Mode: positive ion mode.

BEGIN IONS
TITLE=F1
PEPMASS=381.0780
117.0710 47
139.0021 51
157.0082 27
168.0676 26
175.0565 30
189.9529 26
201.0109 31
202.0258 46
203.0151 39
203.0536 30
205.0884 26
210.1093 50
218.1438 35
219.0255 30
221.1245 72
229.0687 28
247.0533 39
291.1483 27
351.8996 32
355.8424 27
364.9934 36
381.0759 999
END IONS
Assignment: Best ion formula, uncertain: C12H22KO11+. Another ion of the same compound would help confirm this. It comes off at 19 s.

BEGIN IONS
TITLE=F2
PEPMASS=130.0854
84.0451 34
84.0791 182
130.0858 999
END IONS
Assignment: C6H12NO2+; most likely C6H11NO2 as [M+H]+. No structure assigned. This scan alone may not settle the call. Confidence 0.81. It comes off at 20 s.
Peak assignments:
m/z 130.0858 C6H12NO2+ precursor
m/z 84.0791 C5H10N+ (loss of CH2O2)
m/z 84.0451 C4H6NO+ (loss of C2H6O)
Structure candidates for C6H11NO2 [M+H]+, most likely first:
Pipecolic acid, O=C(O)C1CCCCN1: 23%
cycloleucine, NC1(C(=O)O)CCCC1: 7%
N-Methyl-L-proline, CN1CCCC1C(=O)O: 3%
not listed: 67%

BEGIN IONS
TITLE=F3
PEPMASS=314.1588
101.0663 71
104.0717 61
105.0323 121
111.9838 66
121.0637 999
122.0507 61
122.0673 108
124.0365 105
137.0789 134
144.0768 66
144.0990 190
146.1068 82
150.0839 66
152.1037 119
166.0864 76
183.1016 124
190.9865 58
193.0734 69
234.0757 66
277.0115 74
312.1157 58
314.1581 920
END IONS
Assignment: Ion formula C15H24NO6+; adduct and structure open. This scan alone may not settle the call. Confidence 0.95. It comes off at 20 s.
Peak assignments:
m/z 314.1581 C15H24NO6+ precursor
m/z 234.0757 C12H12NO4+ (loss of C3H12O2)
m/z 183.1016 C10H15O3+ (loss of C5H9NO3)
m/z 166.0864 C9H12NO2+ (loss of C6H12O4)
m/z 137.0789 C5H13O4+ (loss of C10H11NO2)
m/z 121.0637 C8H9O+ (loss of C7H15NO5)
m/z 105.0323 C7H5O+
m/z 104.0717 C4H10NO2+

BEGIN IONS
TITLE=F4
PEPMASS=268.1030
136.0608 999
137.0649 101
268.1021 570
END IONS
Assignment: Likely Adenosine, Nc1ncnc2c1ncn2C1OC(CO)C(O)C1O (C10H13N5O4, [M+H]+). Confidence 0.80. It comes off at 28 s.
Peak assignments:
m/z 268.1021 C10H14N5O4+ precursor
m/z 136.0608 C5H6N5+ protonated adenine
Structure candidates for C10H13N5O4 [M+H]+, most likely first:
Adenosine, Nc1ncnc2c1ncn2C1OC(CO)C(O)C1O: 80%
not listed: 20%

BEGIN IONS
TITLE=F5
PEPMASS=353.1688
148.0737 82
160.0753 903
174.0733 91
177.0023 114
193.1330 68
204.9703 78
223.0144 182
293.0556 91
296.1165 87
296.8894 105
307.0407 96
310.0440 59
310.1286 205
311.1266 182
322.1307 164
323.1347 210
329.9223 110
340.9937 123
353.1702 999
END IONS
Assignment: [M+H]+ of C17H24N2O6; a weak lead is CNCCc1c[nH]c2ccc(OC3OC(CO)C(O)C(O)C3O)cc12 or something close to it. This scan alone may not settle the call. Confidence 0.57. It comes off at 28 s.
Peak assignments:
m/z 353.1702 C17H25N2O6+ precursor
m/z 310.1286 C15H20NO6+ (loss of C2H5N)
m/z 193.1330 C11H17N2O+ (loss of C6H8O5)
m/z 160.0753 C10H10NO+ (loss of C7H15NO5)
m/z 148.0737 C9H10NO+
Structure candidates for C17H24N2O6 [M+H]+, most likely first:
CNCCc1c[nH]c2ccc(OC3OC(CO)C(O)C(O)C3O)cc12: 57%
CNCCc1c[nH]c2cc(OC3OC(CO)C(O)C(O)C3O)ccc12 (in silico): 3%
not listed: 40%

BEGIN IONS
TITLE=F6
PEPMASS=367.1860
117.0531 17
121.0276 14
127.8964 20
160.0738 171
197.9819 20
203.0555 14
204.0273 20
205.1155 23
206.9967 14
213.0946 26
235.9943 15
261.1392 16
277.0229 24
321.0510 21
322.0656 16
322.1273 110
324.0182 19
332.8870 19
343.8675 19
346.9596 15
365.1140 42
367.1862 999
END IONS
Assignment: Best ion formula, uncertain: C18H27N2O6+. Confidence 0.56. It comes off at 33 s.
Peak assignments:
m/z 367.1862 C18H27N2O6+ precursor
m/z 322.1273 C16H20NO6+ (loss of C2H7N)
m/z 205.1155 C8H17N2O4+ (loss of C10H10O2)
m/z 203.0555 C8H11O6+ (loss of C10H16N2)
m/z 160.0738 C10H10NO+
m/z 121.0276 C7H5O2+
m/z 117.0531 C5H9O3+
Structure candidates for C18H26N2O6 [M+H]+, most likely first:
CN(C)CCc1c[nH]c2ccc(OC3OC(CO)C(O)C(O)C3O)cc12: 21%
COc1ccc2c(c1)c(CN(C)C)cn2C1OC(CO)C(O)C(O)C1O (in silico): 4%
not listed: 75%

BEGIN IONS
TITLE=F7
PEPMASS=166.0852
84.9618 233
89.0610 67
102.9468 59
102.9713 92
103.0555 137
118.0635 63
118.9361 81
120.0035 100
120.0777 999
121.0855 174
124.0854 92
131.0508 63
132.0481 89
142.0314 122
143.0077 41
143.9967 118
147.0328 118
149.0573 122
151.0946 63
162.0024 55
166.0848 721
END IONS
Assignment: Best ion formula, uncertain: C9H12NO2+. This scan alone may not settle the call. It comes off at 46 s.

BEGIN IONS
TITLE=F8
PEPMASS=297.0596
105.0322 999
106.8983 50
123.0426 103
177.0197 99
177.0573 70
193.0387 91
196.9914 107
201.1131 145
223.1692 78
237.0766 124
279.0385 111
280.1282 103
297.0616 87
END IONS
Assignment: C13H13O8+; most likely C13H12O8 as [M+H]+. No structure assigned. This scan alone may not settle the call. Confidence 0.72. It comes off at 68 s.
Peak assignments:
m/z 297.0616 C13H13O8+ precursor
m/z 123.0426 C7H7O2+ (loss of C6H6O6)
m/z 105.0322 C7H5O+ (loss of C6H8O7)
Structure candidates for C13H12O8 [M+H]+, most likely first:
2-(2-benzoyloxy-2-oxoethyl)-2-hydroxybutanedioic acid, O=C(O)CC(O)(CC(=O)OC(=O)c1ccccc1)C(=O)O: 8%
2-benzoyloxypropane-1,2,3-tricarboxylic acid, O=C(O)CC(CC(=O)O)(OC(=O)c1ccccc1)C(=O)O: 5%
not listed: 87%

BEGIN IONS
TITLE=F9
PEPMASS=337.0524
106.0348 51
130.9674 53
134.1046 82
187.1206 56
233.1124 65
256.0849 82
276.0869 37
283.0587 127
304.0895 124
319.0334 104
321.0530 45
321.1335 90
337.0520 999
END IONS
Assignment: Ion formula C13H14NaO9+; adduct and structure open. Another ion of the same compound would help confirm this. It comes off at 71 s.

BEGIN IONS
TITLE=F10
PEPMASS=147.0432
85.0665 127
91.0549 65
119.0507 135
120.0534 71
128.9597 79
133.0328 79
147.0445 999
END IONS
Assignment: Best ion formula, uncertain: C9H7O2+. It comes off at 76 s.

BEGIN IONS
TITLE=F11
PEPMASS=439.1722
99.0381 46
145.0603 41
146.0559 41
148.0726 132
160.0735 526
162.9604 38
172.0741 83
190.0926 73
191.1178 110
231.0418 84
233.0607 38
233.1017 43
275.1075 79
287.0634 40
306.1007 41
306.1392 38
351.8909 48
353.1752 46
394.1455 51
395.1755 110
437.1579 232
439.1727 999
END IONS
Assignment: C20H27N2O9+; most likely C20H26N2O9 as [M+H]+. No structure assigned. This scan alone may not settle the call. Confidence 0.93. It comes off at 76 s.
Peak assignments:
m/z 439.1727 C20H27N2O9+ precursor
m/z 394.1455 C19H24NO8+ (loss of CH3NO)
m/z 233.1017 C10H17O6+
m/z 191.1178 C11H15N2O+
m/z 172.0741 C11H10NO+
m/z 160.0735 C10H10NO+
m/z 145.0603 C5H9N2O3+
Structure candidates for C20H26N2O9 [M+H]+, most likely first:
CNCCc1c[nH]c2ccc(OC3OC(COC(=O)CC(=O)O)C(O)C(O)C3O)cc12 (in silico): 16%
not listed: 84%

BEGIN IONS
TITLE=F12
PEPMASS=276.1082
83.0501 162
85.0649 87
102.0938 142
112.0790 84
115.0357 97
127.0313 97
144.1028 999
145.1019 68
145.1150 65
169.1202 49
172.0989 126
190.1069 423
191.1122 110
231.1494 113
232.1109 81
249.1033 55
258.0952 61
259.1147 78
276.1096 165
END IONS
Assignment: Best ion formula, uncertain: C11H18NO7+. This scan alone may not settle the call. Confidence 0.83. It comes off at 80 s.
Peak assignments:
m/z 276.1096 C11H18NO7+ precursor
m/z 258.0952 C11H16NO6+ (loss of H2O)
m/z 190.1069 C8H16NO4+ (loss of C3H2O3)
m/z 169.1202 C10H17O2+ (loss of CHNO5)
m/z 144.1028 C7H14NO2+ (loss of C4H4O5)
m/z 85.0649 C5H9O+ (loss of C6H9NO6)
m/z 83.0501 C5H7O+ (loss of C6H11NO6)

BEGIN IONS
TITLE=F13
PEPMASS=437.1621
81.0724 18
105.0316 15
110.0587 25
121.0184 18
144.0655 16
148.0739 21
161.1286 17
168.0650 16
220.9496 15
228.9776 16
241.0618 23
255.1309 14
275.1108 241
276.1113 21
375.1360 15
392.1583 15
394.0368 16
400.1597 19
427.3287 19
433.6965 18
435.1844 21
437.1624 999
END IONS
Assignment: C16H30NaO12+; most likely C16H30O12 as [M+Na]+. No structure assigned. Another ion of the same compound would help confirm this. Confidence 0.83. It comes off at 81 s.
Peak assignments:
m/z 437.1624 C16H30NaO12+ precursor
m/z 228.9776 C2H6NaO11+

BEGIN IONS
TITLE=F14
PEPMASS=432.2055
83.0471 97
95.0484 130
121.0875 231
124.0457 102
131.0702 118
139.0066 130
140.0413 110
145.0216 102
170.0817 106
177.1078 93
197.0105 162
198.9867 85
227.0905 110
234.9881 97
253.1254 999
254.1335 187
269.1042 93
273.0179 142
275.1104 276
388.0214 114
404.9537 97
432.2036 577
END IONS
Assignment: Ion formula C16H34NO12+; adduct and structure open. This scan alone may not settle the call. Confidence 0.90. It comes off at 81 s.
Peak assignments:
m/z 432.2036 C16H34NO12+ precursor
m/z 253.1254 C10H21O7+ (loss of C6H13NO5)
m/z 227.0905 C11H15O5+
m/z 170.0817 C8H12NO3+
m/z 131.0702 C6H11O3+
m/z 95.0484 C6H7O+

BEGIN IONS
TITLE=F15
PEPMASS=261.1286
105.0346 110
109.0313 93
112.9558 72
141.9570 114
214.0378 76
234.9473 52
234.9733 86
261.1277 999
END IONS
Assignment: Best ion formula, uncertain: C10H22NaO6+. Another ion of the same compound would help confirm this. It comes off at 82 s.

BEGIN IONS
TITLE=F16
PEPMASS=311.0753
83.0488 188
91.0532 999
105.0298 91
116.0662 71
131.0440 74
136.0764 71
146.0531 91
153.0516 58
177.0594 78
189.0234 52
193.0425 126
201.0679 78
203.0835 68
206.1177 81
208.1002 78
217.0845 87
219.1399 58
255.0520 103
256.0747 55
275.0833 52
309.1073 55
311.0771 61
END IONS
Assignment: Best ion formula, uncertain: C14H15O8+. This scan alone may not settle the call. Confidence 0.81. It comes off at 83 s.
Peak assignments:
m/z 311.0771 C14H15O8+ precursor
m/z 91.0532 C7H7+
m/z 83.0488 C5H7O+

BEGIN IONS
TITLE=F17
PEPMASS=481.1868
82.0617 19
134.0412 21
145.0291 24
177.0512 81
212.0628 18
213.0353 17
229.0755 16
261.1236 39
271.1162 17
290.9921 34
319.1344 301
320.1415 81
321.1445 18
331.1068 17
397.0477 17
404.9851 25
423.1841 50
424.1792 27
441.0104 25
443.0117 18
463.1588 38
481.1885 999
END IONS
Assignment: Best ion formula, uncertain: C18H34NaO13+. Another ion of the same compound would help confirm this. Confidence 0.68. It comes off at 88 s.
Peak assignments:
m/z 481.1885 C18H34NaO13+ precursor
m/z 319.1344 C12H24NaO8+ (loss of C6H10O5)
m/z 271.1162 C11H20NaO6+
m/z 213.0353 C7H10NaO6+
m/z 145.0291 C9H5O2+

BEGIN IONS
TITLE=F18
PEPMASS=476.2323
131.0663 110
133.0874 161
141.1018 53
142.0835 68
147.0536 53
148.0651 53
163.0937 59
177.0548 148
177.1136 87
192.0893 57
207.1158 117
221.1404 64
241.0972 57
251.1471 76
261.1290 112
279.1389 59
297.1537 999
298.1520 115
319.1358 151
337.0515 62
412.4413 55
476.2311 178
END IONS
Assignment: Best ion formula, uncertain: C18H38NO13+. This scan alone may not settle the call. Confidence 0.70. It comes off at 88 s.
Peak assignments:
m/z 476.2311 C18H38NO13+ precursor
m/z 297.1537 C12H25O8+ (loss of C6H13NO5)
m/z 251.1471 C11H23O6+
m/z 207.1158 C16H15+
m/z 177.0548 C10H9O3+

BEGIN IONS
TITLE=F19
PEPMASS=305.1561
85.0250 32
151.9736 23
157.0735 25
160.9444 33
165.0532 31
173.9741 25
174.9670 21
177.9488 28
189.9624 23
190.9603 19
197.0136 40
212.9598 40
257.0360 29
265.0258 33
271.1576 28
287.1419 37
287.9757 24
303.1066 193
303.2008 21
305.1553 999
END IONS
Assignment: Ion formula C12H26NaO7+; adduct and structure open. Another ion of the same compound would help confirm this. It comes off at 91 s.

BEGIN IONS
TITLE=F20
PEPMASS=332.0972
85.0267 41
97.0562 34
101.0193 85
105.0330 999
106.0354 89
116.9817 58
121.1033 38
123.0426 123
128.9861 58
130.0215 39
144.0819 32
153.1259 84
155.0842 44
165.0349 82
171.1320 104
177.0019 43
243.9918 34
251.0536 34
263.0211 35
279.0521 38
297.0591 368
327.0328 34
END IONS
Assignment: Tentatively 2-benzoyloxy-3,4,5-trihydroxyhexanedioic acid, O=C(OC(C(=O)O)C(O)C(O)C(O)C(=O)O)c1ccccc1 (C13H14O9, [M+NH4]+). Confidence 0.53. It comes off at 92 s.
Peak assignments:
m/z 297.0591 C13H13O8+ (loss of H2O + NH3)
m/z 177.0019 C5H5O7+ (loss of C8H13NO2)
m/z 155.0842 C12H11+ (loss of CH7NO9)
m/z 153.1259 C10H17O+ (loss of C3HNO8)
m/z 123.0426 C7H7O2+
m/z 116.9817 C3HO5+
m/z 105.0330 C7H5O+
m/z 85.0267 C4H5O2+
Structure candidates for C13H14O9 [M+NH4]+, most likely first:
2-benzoyloxy-3,4,5-trihydroxyhexanedioic acid, O=C(OC(C(=O)O)C(O)C(O)C(O)C(=O)O)c1ccccc1: 53%
not listed: 47%

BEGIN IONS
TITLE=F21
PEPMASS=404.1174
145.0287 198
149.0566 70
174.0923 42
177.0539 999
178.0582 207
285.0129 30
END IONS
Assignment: Likely O-Feruloylgalactaric acid, COc1cc(C=CC(=O)OC(C(=O)O)C(O)C(O)C(O)C(=O)O)ccc1O (C16H18O11, [M+NH4]+). Confidence 0.79. It comes off at 92 s.
Peak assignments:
m/z 177.0539 C10H9O3+ feruloyl acylium
m/z 174.0923 C11H12NO+
m/z 145.0287 C9H5O2+
Structure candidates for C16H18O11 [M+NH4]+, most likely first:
O-Feruloylgalactaric acid, COc1cc(C=CC(=O)OC(C(=O)O)C(O)C(O)C(O)C(=O)O)ccc1O: 79%
not listed: 21%

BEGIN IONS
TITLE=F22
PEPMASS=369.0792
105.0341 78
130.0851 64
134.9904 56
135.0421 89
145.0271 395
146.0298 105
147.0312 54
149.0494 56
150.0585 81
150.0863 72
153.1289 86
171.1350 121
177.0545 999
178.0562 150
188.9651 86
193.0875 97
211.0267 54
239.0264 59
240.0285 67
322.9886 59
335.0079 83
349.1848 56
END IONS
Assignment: Best ion formula, uncertain: C16H17O10+. This scan alone may not settle the call. Confidence 0.78. It comes off at 93 s.
Peak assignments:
m/z 177.0545 C10H9O3+ (loss of C6H8O7)
m/z 145.0271 C9H5O2+
m/z 135.0421 C8H7O2+
m/z 134.9904 C3H3O6+
m/z 105.0341 C7H5O+

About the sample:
Source: Citrus sinensis
Mass spectrometer: maXis 4G
Material: leaf
Extract: ethanol (100%)
Study: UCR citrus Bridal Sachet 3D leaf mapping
